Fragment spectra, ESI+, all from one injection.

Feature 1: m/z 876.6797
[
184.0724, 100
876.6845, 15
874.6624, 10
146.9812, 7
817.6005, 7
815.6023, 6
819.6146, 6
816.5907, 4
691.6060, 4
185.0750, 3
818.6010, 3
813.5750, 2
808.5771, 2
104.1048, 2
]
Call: Likely the lipid PC O-44:6 (C52H94NO7P, [M+H]+). This scan alone may not settle the call. RT 12.1 min.

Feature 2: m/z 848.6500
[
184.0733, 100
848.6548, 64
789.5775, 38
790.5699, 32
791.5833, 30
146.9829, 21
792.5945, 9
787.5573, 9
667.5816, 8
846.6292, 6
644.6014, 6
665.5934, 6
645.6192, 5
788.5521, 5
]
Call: Likely the lipid PC O-42:6 (C50H90NO7P, [M+H]+). RT 12.0 min.
Peak formulas, by exact mass: 848.6548: precursor; 791.5833: C46H82NO7P+•; 789.5775: C47H82O7P+ loss of C3H9N; 667.5816: C48H75O+ loss of C2H16NO6P

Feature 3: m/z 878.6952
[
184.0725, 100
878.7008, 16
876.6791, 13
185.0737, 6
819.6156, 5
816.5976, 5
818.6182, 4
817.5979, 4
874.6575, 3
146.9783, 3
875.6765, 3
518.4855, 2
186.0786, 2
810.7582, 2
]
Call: Likely the lipid PC O-44:5 (C52H96NO7P, [M+H]+). This scan alone may not settle the call. RT 12.0 min.

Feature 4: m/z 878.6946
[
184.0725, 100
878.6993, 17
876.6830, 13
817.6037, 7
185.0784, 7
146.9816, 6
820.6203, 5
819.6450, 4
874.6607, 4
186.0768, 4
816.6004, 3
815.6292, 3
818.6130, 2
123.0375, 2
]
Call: Ion C52H97NO7P+, likely [M+H]+ of C52H96NO7P; structure open. RT 12.1 min.
Peak formulas, by exact mass: 878.6993: precursor; 820.6203: C48H87NO7P+ loss of C4H10

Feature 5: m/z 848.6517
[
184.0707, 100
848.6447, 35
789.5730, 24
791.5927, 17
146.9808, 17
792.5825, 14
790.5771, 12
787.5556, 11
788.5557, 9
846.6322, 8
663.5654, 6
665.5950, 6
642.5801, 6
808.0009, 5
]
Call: Best ion formula, uncertain: C50H91NO7P+. This scan alone may not settle the call. RT 12.1 min.

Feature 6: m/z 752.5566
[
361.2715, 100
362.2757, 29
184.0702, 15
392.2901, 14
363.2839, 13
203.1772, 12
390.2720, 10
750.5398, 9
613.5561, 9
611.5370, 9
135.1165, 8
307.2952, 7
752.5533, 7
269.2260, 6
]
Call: Composition C43H79NO7P+; not identified further. RT 11.9 min.

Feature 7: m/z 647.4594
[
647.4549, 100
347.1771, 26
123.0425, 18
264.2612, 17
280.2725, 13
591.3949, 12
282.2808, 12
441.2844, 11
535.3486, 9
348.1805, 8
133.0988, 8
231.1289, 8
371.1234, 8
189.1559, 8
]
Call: Best ion formula, uncertain: C42H64O3P+. This scan alone may not settle the call. RT 11.9 min.

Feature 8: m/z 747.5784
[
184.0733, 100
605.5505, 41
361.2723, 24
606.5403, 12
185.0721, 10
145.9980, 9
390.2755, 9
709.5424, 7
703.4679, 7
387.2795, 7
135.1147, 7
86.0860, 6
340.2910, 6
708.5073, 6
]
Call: A weak lead: SM 39:5;O2, C44H81N2O6P, [M+H-H2O]+. RT 11.9 min.
Peak formulas, by exact mass: 390.2755: C20H41NO4P+

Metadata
Source: Homo sapiens
Acquired on: maXis
Clinical group: cystic fibrosis
Material: sputum
Extract: ethyl acetate and methanol
Method: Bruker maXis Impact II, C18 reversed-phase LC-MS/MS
Study: Longitudinal CF Sputum Samples
